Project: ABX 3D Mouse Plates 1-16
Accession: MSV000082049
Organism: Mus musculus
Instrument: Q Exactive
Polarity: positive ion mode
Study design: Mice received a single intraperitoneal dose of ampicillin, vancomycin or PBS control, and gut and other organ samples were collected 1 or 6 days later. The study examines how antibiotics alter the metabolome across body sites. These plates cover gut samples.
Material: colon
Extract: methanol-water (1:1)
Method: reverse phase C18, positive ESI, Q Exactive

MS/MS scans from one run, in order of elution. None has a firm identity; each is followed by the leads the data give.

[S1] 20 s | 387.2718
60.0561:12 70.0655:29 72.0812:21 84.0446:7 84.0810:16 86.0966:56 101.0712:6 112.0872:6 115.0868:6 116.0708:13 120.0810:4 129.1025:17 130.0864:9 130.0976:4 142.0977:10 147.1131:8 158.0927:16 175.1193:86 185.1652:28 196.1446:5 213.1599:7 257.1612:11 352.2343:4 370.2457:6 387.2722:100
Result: [M+H]+ of C17H34N6O4; a weak lead is isoleucylvalylarginine, CCC(C)C(N)C(=O)NC(C(=O)NC(CCCN=C(N)N)C(=O)O)C(C)C or something close to it. Likely class: Polypeptides.
Candidates for C17H34N6O4 [M+H]+, with the chance of each: isoleucylvalylarginine, CCC(C)C(N)C(=O)NC(C(=O)NC(CCCN=C(N)N)C(=O)O)C(C)C: 0.19 | leucylvalylarginine, CC(C)CC(N)C(=O)NC(C(=O)NC(CCCNC(=N)N)C(=O)O)C(C)C: 0.08 | valylleucylarginine, CC(C)CC(NC(=O)C(N)C(C)C)C(=O)NC(CCCN=C(N)N)C(=O)O: 0.05 | VIR, CCC(C)C(NC(=O)C(N)C(C)C)C(=O)NC(CCCN=C(N)N)C(=O)O: 0.05 | none of these: 0.63
Assigned peaks: 387.2722 precursor | 370.2457 C17H32N5O4+ (loss of NH3) | 352.2343 C17H30N5O3+ (loss of H2O + NH3) | 257.1612 C11H21N4O3+ (loss of C6H14N2O) | 213.1599 C11H21N2O2+ (loss of C6H14N4O2) | 196.1446 C10H18N3O+ (loss of C7H17N3O3) | 185.1652 C10H21N2O+ | 175.1193 C6H15N4O2+ | 158.0927 C6H12N3O2+ | 147.1131 C6H15N2O2+ | 142.0977 C6H12N3O+ | 130.0976 C5H12N3O+ | 130.0864 C6H12NO2+ | 129.1025 C6H13N2O+ | 120.0810 C8H10N+ | 116.0708 C5H10NO2+ | 115.0868 C5H11N2O+ | 112.0872 C5H10N3+ | 101.0712 C4H9N2O+ | 86.0966 C5H12N+ | 84.0810 C5H10N+ | 84.0446 C4H6NO+ | 72.0812 C4H10N+ | 70.0655 C4H8N+

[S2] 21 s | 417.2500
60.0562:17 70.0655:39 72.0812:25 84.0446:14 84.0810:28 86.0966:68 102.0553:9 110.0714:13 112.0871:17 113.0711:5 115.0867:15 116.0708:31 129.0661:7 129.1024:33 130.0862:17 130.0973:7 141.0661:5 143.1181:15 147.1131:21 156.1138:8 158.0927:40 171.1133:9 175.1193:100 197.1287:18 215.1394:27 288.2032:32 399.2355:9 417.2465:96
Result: Ranked ion formulas (unconfirmed): C22H33N4O4+ (score 0.72, explains 92%). Top candidate: [M+H]+ of C22H32N4O4. Under C22H33N4O4+: main product ions: 215.1394 C10H19N2O3+, 197.1287 C10H17N2O2+, 175.1193 C6H15N4O2+, 171.1133 C8H15N2O2+, 158.0927 C6H12N3O2+, 156.1138 C7H14N3O+, 147.1131 C6H15N2O2+, 143.1181 C7H15N2O+, 141.0661 C6H9N2O2+, 130.0973 C5H12N3O+, 130.0862 C6H12NO2+, 129.1024 C6H13N2O+, 129.0661 C5H9N2O2+, 116.0708 C5H10NO2+, 115.0867 C5H11N2O+, 113.0711 C5H9N2O+, 112.0871 C5H10N3+, 110.0714 C5H8N3+, 102.0553 C4H8NO2+, 86.0966 C5H12N+, 84.0810 C5H10N+, 84.0446 C4H6NO+, 72.0812 C4H10N+, 70.0655 C4H8N+.

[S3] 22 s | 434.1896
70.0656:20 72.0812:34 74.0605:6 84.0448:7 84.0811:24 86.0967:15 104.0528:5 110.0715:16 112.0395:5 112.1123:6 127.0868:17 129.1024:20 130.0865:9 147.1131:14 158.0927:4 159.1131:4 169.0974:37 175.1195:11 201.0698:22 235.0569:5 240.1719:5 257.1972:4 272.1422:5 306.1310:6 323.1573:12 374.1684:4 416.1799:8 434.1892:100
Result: Losses from the precursor: H2O to 416.1799, C2H4O2 to 374.1684. By mass alone: 169.0974 C8H13N2O2+, 159.1131 C7H15N2O2+, 158.0927 C6H12N3O2+, 147.1131 C6H15N2O2+, 130.0865 C6H12NO2+, 129.1024 C6H13N2O+, 127.0868 C6H11N2O+, 112.1123 C7H14N+, 112.0395 C5H6NO2+, 110.0715 C5H8N3+, 86.0967 C5H12N+, 84.0811 C5H10N+, 84.0448 C4H6NO+, 74.0605 C3H8NO+, 72.0812 C4H10N+, 70.0656 C4H8N+. Ranked ion formulas (unconfirmed): C25H28N3O2S+ (score 0.49, explains 92%); C16H28N5O9+ (score 0.13, explains 100%).

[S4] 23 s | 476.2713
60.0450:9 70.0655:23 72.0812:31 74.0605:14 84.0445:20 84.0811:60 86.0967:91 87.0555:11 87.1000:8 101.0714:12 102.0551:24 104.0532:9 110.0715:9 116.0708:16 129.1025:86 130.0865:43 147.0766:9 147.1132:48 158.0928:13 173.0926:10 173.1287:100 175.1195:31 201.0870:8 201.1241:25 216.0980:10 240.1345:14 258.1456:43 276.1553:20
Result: By mass alone: 173.1287 C8H17N2O2+, 173.0926 C7H13N2O3+, 158.0928 C6H12N3O2+, 147.1132 C6H15N2O2+, 147.0766 C5H11N2O3+, 130.0865 C6H12NO2+, 129.1025 C6H13N2O+, 116.0708 C5H10NO2+, 110.0715 C5H8N3+, 102.0551 C4H8NO2+, 101.0714 C4H9N2O+, 87.0555 C3H7N2O+, 86.0967 C5H12N+, 84.0811 C5H10N+, 84.0445 C4H6NO+, 74.0605 C3H8NO+, 72.0812 C4H10N+, 70.0655 C4H8N+, 60.0450 C2H6NO+. Ranked ion formulas (unconfirmed): C20H38N5O8+ (score 0.21, explains 100%).

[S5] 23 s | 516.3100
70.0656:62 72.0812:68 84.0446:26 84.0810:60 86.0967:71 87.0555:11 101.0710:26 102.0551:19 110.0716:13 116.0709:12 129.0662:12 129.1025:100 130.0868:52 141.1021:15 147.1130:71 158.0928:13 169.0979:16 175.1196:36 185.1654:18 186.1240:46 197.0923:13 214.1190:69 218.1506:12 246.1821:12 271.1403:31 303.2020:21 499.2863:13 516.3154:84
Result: Ranked ion formulas (unconfirmed): C25H46N3O6S+ (score 0.78, explains 95%). Under C25H46N3O6S+: main product ions: 499.2863 C25H43N2O6S+, 246.1821 C11H24N3O3+, 218.1506 C9H20N3O3+, 214.1190 C9H16N3O3+, 197.0923 C9H13N2O3+, 186.1240 C8H16N3O2+, 185.1654 C10H21N2O+, 169.0979 C8H13N2O2+, 158.0928 C6H12N3O2+, 147.1130 C6H15N2O2+, 141.1021 C7H13N2O+, 130.0868 C6H12NO2+, 129.1025 C6H13N2O+, 129.0662 C5H9N2O2+, 116.0709 C5H10NO2+, 110.0716 C5H8N3+, 102.0551 C4H8NO2+, 101.0710 C4H9N2O+, 87.0555 C3H7N2O+, 86.0967 C5H12N+, 84.0810 C5H10N+, 84.0446 C4H6NO+, 72.0812 C4H10N+, 70.0656 C4H8N+.

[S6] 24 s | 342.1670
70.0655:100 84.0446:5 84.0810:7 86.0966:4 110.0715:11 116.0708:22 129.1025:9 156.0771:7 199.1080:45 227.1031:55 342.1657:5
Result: [M+H]+ of C15H23N3O6; probably Pro-Glu-Pro, O=C(O)CCC(NC(=O)C1CCCN1)C(=O)N1CCCC1C(=O)O or a near isomer. Likely class: Polypeptides.
Candidates for C15H23N3O6 [M+H]+, with the chance of each: Pro-Glu-Pro, O=C(O)CCC(NC(=O)C1CCCN1)C(=O)N1CCCC1C(=O)O: 0.73 | none of these: 0.27
Assigned peaks: 342.1657 precursor | 227.1031 C10H15N2O4+ (loss of C5H9NO2) | 199.1080 C9H15N2O3+ (loss of C6H9NO3) | 156.0771 C6H10N3O2+ (loss of C9H14O4) | 129.1025 C6H13N2O+ | 116.0708 C5H10NO2+ | 110.0715 C5H8N3+ | 86.0966 C5H12N+ | 84.0810 C5H10N+ | 84.0446 C4H6NO+ | 70.0655 C4H8N+

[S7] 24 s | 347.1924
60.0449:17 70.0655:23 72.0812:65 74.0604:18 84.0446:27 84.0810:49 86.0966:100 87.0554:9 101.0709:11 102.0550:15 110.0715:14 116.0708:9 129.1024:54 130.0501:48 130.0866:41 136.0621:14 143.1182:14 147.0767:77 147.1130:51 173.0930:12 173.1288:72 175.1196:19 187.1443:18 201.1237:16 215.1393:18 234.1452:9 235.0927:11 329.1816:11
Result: Ion C14H27N4O6+, likely [M+H]+ of C14H26N4O6; structure open.
Candidates for C14H26N4O6 [M+H]+, with the chance of each: Leu-Ser-Gln, CC(C)CC(N)C(=O)NC(CO)C(=O)NC(CCC(N)=O)C(=O)O: 0.08 | Ser-Leu-Gln, CC(C)CC(NC(=O)C(N)CO)C(=O)NC(CCC(N)=O)C(=O)O: 0.06 | none of these: 0.86
Assigned peaks: 329.1816 C14H25N4O5+ (loss of H2O) | 235.0927 C8H15N2O6+ (loss of C6H12N2) | 234.1452 C9H20N3O4+ (loss of C5H7NO2) | 215.1393 C10H19N2O3+ (loss of C4H8N2O3) | 201.1237 C9H17N2O3+ (loss of C5H10N2O3) | 187.1443 C9H19N2O2+ (loss of C5H8N2O4) | 175.1196 C6H15N4O2+ (loss of C8H12O4) | 173.1288 C8H17N2O2+ (loss of C6H10N2O4) | 173.0930 C7H13N2O3+ (loss of C7H14N2O3) | 147.1130 C6H15N2O2+ | 147.0767 C5H11N2O3+ | 143.1182 C7H15N2O+ | 130.0866 C6H12NO2+ | 130.0501 C5H8NO3+ | 129.1024 C6H13N2O+ | 116.0708 C5H10NO2+ | 110.0715 C5H8N3+ | 102.0550 C4H8NO2+ | 101.0709 C4H9N2O+ | 87.0554 C3H7N2O+ | 86.0966 C5H12N+ | 84.0810 C5H10N+ | 84.0446 C4H6NO+ | 74.0604 C3H8NO+ | 72.0812 C4H10N+ | 70.0655 C4H8N+ | 60.0449 C2H6NO+

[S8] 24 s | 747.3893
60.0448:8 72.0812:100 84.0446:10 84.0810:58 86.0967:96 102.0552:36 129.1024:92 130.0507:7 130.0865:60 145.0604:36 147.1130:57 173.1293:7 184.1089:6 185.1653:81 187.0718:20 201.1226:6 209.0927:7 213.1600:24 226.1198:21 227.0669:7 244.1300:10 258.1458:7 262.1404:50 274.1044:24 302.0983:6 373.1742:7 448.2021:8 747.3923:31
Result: [M+H]+ of C31H54N8O13; a weak lead is CC(C)CC(NC(=O)C(N)C(C)C)C(=O)NC(CO)C(=O)NCC(=O)NC(CCC(=O)O)C(=O)NC(CC(=O)O)C(=O)NC(CCCCN)C(=O)O or something close to it.
Candidates for C31H54N8O13 [M+H]+, with the chance of each: CC(C)CC(NC(=O)C(N)C(C)C)C(=O)NC(CO)C(=O)NCC(=O)NC(CCC(=O)O)C(=O)NC(CC(=O)O)C(=O)NC(CCCCN)C(=O)O: 0.33 | none of these: 0.67
Assigned peaks: 747.3923 precursor | 373.1742 C16H21N8O3+ | 302.0983 C11H16N3O7+ | 227.0669 C9H11N2O5+ | 226.1198 C10H16N3O3+ | 213.1600 C11H21N2O2+ | 209.0927 C10H13N2O3+ | 187.0718 C7H11N2O4+ | 185.1653 C10H21N2O+ | 184.1089 C8H14N3O2+ | 173.1293 C8H17N2O2+ | 147.1130 C6H15N2O2+ | 145.0604 C5H9N2O3+ | 130.0865 C6H12NO2+ | 130.0507 C5H8NO3+ | 129.1024 C6H13N2O+ | 102.0552 C4H8NO2+ | 86.0967 C5H12N+ | 84.0810 C5H10N+ | 84.0446 C4H6NO+ | 72.0812 C4H10N+ | 60.0448 C2H6NO+

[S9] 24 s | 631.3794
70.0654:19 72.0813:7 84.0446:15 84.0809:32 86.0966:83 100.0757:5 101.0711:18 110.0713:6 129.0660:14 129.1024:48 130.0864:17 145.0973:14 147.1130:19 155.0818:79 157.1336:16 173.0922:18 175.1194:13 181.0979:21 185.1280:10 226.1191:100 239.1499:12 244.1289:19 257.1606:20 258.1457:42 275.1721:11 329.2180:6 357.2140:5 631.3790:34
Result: Ion C27H51N8O9+, likely [M+H]+ of C27H50N8O9; structure open. This scan alone may not settle the call.
Assigned peaks: 631.3790 precursor | 357.2140 C16H29N4O5+ | 329.2180 C15H29N4O4+ | 257.1606 C11H21N4O3+ | 244.1289 C10H18N3O4+ | 226.1191 C10H16N3O3+ | 185.1280 C9H17N2O2+ | 181.0979 C9H13N2O2+ | 175.1194 C6H15N4O2+ | 173.0922 C7H13N2O3+ | 157.1336 C8H17N2O+ | 155.0818 C7H11N2O2+ | 147.1130 C6H15N2O2+ | 145.0973 C6H13N2O2+ | 130.0864 C6H12NO2+ | 129.1024 C6H13N2O+ | 129.0660 C5H9N2O2+ | 110.0713 C5H8N3+ | 101.0711 C4H9N2O+ | 100.0757 C5H10NO+ | 86.0966 C5H12N+ | 84.0809 C5H10N+ | 84.0446 C4H6NO+ | 72.0813 C4H10N+ | 70.0654 C4H8N+

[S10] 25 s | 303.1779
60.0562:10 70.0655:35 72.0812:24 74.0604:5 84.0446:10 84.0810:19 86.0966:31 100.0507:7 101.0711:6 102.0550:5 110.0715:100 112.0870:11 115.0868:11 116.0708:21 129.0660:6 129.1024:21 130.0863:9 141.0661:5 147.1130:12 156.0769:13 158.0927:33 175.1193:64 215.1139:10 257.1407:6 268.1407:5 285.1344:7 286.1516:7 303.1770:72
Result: Tentative composition C11H23N6O4+.
Assigned peaks: 303.1770 precursor | 286.1516 C11H20N5O4+ (loss of NH3) | 268.1407 C11H18N5O3+ (loss of H2O + NH3) | 215.1139 C8H15N4O3+ (loss of C3H8N2O) | 175.1193 C6H15N4O2+ (loss of C5H8N2O2) | 158.0927 C6H12N3O2+ (loss of C5H11N3O2) | 156.0769 C6H10N3O2+ (loss of C5H13N3O2) | 147.1130 C6H15N2O2+ (loss of C5H8N4O2) | 141.0661 C6H9N2O2+ (loss of C5H14N4O2) | 130.0863 C6H12NO2+ (loss of C5H11N5O2) | 129.1024 C6H13N2O+ (loss of C5H10N4O3) | 129.0660 C5H9N2O2+ (loss of C6H14N4O2) | 116.0708 C5H10NO2+ (loss of C6H13N5O2) | 115.0868 C5H11N2O+ (loss of C6H12N4O3) | 112.0870 C5H10N3+ (loss of C6H13N3O4) | 110.0715 C5H8N3+ (loss of C6H15N3O4) | 102.0550 C4H8NO2+ | 101.0711 C4H9N2O+ | 100.0507 C3H6N3O+ | 86.0966 C5H12N+ | 84.0810 C5H10N+ | 84.0446 C4H6NO+ | 74.0604 C3H8NO+ | 72.0812 C4H10N+ | 70.0655 C4H8N+

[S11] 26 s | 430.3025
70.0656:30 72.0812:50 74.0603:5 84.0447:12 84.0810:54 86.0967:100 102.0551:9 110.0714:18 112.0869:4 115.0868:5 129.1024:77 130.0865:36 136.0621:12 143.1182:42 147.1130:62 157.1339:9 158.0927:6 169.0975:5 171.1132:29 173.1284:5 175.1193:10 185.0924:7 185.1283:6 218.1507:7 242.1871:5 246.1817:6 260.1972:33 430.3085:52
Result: By mass alone: 171.1132 C8H15N2O2+, 158.0927 C6H12N3O2+, 157.1339 C8H17N2O+, 147.1130 C6H15N2O2+, 143.1182 C7H15N2O+, 136.0621 C5H6N5+, 130.0865 C6H12NO2+, 129.1024 C6H13N2O+, 110.0714 C5H8N3+, 102.0551 C4H8NO2+, 86.0967 C5H12N+, 84.0810 C5H10N+, 84.0447 C4H6NO+, 72.0812 C4H10N+, 70.0656 C4H8N+. Ranked ion formulas (unconfirmed): C20H40N5O5+ (score 0.42, explains 100%).

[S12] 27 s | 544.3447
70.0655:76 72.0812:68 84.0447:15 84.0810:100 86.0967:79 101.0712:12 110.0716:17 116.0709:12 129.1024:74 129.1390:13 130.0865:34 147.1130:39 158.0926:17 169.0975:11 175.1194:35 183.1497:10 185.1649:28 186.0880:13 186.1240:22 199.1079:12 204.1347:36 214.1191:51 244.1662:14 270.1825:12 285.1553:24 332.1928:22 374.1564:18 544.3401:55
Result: By mass alone: 169.0975 C8H13N2O2+, 158.0926 C6H12N3O2+, 147.1130 C6H15N2O2+, 130.0865 C6H12NO2+, 129.1390 C7H17N2+, 129.1024 C6H13N2O+, 116.0709 C5H10NO2+, 110.0716 C5H8N3+, 101.0712 C4H9N2O+, 86.0967 C5H12N+, 84.0810 C5H10N+, 84.0447 C4H6NO+, 72.0812 C4H10N+, 70.0655 C4H8N+.

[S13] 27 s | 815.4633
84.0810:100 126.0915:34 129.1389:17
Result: By mass alone: 129.1389 C7H17N2+, 126.0915 C7H12NO+, 84.0810 C5H10N+.

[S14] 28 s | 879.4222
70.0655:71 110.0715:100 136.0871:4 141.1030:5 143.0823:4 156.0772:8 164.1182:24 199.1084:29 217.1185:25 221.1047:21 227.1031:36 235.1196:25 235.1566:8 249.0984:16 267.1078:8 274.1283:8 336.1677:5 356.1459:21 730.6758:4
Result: Ion C38H59N10O14+, likely [M+H]+ of C38H58N10O14; structure open. Likely class: Polypeptides.
Candidates for C38H58N10O14 [M+H]+, with the chance of each: CC(NC(=O)C(N)C(C)C)C(=O)N1CCCC1C(=O)NC(CCC(=O)O)C(=O)NC(CCC(=O)O)C(=O)NC(Cc1cnc[nH]1)C(=O)N1CCCC1C(=O)NC(C(=O)O)C(C)O: 0.22 | none of these: 0.78
Assigned peaks: 274.1283 C12H20NO6+ | 267.1078 C10H19O8+ | 249.0984 C11H13N4O3+ | 235.1566 C12H19N4O+ | 235.1196 C11H15N4O2+ | 227.1031 C10H15N2O4+ | 221.1047 C12H15NO3+• | 217.1185 C9H17N2O4+ | 199.1084 C9H15N2O3+ | 164.1182 C9H14N3+ | 156.0772 C6H10N3O2+ | 143.0823 C6H11N2O2+ | 141.1030 C7H13N2O+ | 136.0871 C7H10N3+ | 110.0715 C5H8N3+ | 70.0655 C4H8N+

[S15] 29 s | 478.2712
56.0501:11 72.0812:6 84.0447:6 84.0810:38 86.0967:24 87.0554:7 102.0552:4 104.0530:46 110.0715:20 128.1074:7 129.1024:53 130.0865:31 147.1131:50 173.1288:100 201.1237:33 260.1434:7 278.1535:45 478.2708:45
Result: Ion C20H40N5O6S+, likely [M+H]+ of C20H39N5O6S; structure open.
Candidates for C20H39N5O6S [M+H]+, with the chance of each: CCC(C)C(NC(=O)C(N)CO)C(=O)NC(CCSC)C(=O)NC(CCCCN)C(=O)O (in silico): 0.06 | CSCCC(NC(=O)C(CC(C)C)NC(=O)C(N)CO)C(=O)NC(CCCCN)C(=O)O (in silico): 0.04 | none of these: 0.90
Assigned peaks: 478.2708 precursor | 278.1535 C11H24N3O3S+ | 201.1237 C9H17N2O3+ | 173.1288 C8H17N2O2+ | 147.1131 C6H15N2O2+ | 130.0865 C6H12NO2+ | 129.1024 C6H13N2O+ | 128.1074 C7H14NO+ | 110.0715 C5H8N3+ | 104.0530 C4H10NS+ | 102.0552 C4H8NO2+ | 87.0554 C3H7N2O+ | 86.0967 C5H12N+ | 84.0810 C5H10N+ | 84.0447 C4H6NO+ | 72.0812 C4H10N+ | 56.0501 C3H6N+

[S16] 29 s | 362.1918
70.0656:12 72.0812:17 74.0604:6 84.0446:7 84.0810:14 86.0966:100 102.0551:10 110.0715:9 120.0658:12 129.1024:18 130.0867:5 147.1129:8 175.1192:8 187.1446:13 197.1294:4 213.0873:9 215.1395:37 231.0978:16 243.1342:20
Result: [M+H]+ of C15H27N3O7; a weak lead is Leu-Thr-Glu, CC(C)CC(N)C(=O)NC(C(=O)NC(CCC(=O)O)C(=O)O)C(C)O or something close to it. Likely class: Polypeptides.
Candidates for C15H27N3O7 [M+H]+, with the chance of each: Leu-Glu-Thr, CC(C)CC(N)C(=O)NC(CCC(=O)O)C(=O)NC(C(=O)O)C(C)O: 0.09 | Ile-Glu-Thr, CCC(C)C(N)C(=O)NC(CCC(=O)O)C(=O)NC(C(=O)O)C(C)O: 0.05 | Leu-Thr-Glu, CC(C)CC(N)C(=O)NC(C(=O)NC(CCC(=O)O)C(=O)O)C(C)O: 0.04 | none of these: 0.82
Assigned peaks: 243.1342 C11H19N2O4+ (loss of C4H9NO3) | 231.0978 C9H15N2O5+ (loss of C6H13NO2) | 215.1395 C10H19N2O3+ (loss of C5H9NO4) | 213.0873 C9H13N2O4+ (loss of C6H15NO3) | 197.1294 C10H17N2O2+ (loss of C5H11NO5) | 187.1446 C9H19N2O2+ (loss of C6H9NO5) | 147.1129 C6H15N2O2+ | 130.0867 C6H12NO2+ | 129.1024 C6H13N2O+ | 120.0658 C4H10NO3+ | 110.0715 C5H8N3+ | 102.0551 C4H8NO2+ | 86.0966 C5H12N+ | 84.0810 C5H10N+ | 84.0446 C4H6NO+ | 74.0604 C3H8NO+ | 72.0812 C4H10N+ | 70.0656 C4H8N+

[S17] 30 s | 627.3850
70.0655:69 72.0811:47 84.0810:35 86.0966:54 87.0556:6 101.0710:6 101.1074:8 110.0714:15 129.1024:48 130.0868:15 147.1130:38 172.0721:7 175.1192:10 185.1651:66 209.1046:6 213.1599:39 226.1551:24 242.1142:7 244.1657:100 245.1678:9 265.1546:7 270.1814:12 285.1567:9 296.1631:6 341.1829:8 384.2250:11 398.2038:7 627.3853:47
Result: Ion C28H51N8O8+, likely [M+H]+ of C28H50N8O8; structure open.
Assigned peaks: 627.3853 precursor | 398.2038 C17H28N5O6+ | 384.2250 C17H30N5O5+ | 296.1631 C15H18N7+ | 270.1814 C13H24N3O3+ | 265.1546 C14H21N2O3+ | 244.1657 C11H22N3O3+ | 226.1551 C11H20N3O2+ | 213.1599 C11H21N2O2+ | 185.1651 C10H21N2O+ | 175.1192 C6H15N4O2+ | 172.0721 C6H10N3O3+ | 147.1130 C6H15N2O2+ | 130.0868 C6H12NO2+ | 129.1024 C6H13N2O+ | 110.0714 C5H8N3+ | 101.1074 C5H13N2+ | 101.0710 C4H9N2O+ | 87.0556 C3H7N2O+ | 86.0966 C5H12N+ | 84.0810 C5H10N+ | 72.0811 C4H10N+ | 70.0655 C4H8N+

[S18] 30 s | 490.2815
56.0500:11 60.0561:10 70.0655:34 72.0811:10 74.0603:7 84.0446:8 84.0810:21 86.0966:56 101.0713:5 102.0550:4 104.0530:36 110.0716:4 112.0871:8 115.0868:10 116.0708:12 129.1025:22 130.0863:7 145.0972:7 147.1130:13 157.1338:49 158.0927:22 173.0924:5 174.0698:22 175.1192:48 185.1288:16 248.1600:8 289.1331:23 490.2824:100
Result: Tentative composition C20H40N7O5S+.
Assigned peaks: 490.2824 precursor | 289.1331 C11H21N4O3S+ | 185.1288 C9H17N2O2+ | 175.1192 C6H15N4O2+ | 174.0698 C6H12N3OS+ | 173.0924 C7H13N2O3+ | 158.0927 C6H12N3O2+ | 157.1338 C8H17N2O+ | 147.1130 C6H15N2O2+ | 145.0972 C6H13N2O2+ | 130.0863 C6H12NO2+ | 129.1025 C6H13N2O+ | 116.0708 C5H10NO2+ | 115.0868 C5H11N2O+ | 112.0871 C5H10N3+ | 110.0716 C5H8N3+ | 104.0530 C4H10NS+ | 102.0550 C4H8NO2+ | 101.0713 C4H9N2O+ | 86.0966 C5H12N+ | 84.0810 C5H10N+ | 84.0446 C4H6NO+ | 74.0603 C3H8NO+ | 72.0811 C4H10N+ | 70.0655 C4H8N+ | 56.0500 C3H6N+

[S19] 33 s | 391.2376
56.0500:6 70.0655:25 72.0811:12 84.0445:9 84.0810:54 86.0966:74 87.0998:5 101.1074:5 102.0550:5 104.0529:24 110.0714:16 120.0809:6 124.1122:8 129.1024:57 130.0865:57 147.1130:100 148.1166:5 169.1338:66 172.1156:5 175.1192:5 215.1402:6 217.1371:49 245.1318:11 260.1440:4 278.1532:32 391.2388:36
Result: Ion C17H35N4O4S+, likely [M+H]+ of C17H34N4O4S; structure open. Likely class: Polypeptides.
Candidates for C17H34N4O4S [M+H]+, with the chance of each: Leu-Met-Lys, CSCCC(NC(=O)C(N)CC(C)C)C(=O)NC(CCCCN)C(=O)O: 0.15 | isoleucylmethionyllysine, CCC(C)C(N)C(=O)NC(CCSC)C(=O)NC(CCCCN)C(=O)O: 0.06 | none of these: 0.79
Assigned peaks: 391.2388 precursor | 278.1532 C11H24N3O3S+ (loss of C6H11NO) | 260.1440 C11H22N3O2S+ (loss of C6H13NO2) | 245.1318 C11H21N2O2S+ (loss of C6H14N2O2) | 217.1371 C10H21N2OS+ (loss of C7H14N2O3) | 215.1402 C10H19N2O3+ (loss of C7H16N2OS) | 175.1192 C6H15N4O2+ | 172.1156 C9H18NS+ | 169.1338 C9H17N2O+ | 147.1130 C6H15N2O2+ | 130.0865 C6H12NO2+ | 129.1024 C6H13N2O+ | 124.1122 C8H14N+ | 120.0809 C8H10N+ | 110.0714 C5H8N3+ | 104.0529 C4H10NS+ | 102.0550 C4H8NO2+ | 101.1074 C5H13N2+ | 86.0966 C5H12N+ | 84.0810 C5H10N+ | 84.0445 C4H6NO+ | 72.0811 C4H10N+ | 70.0655 C4H8N+ | 56.0500 C3H6N+
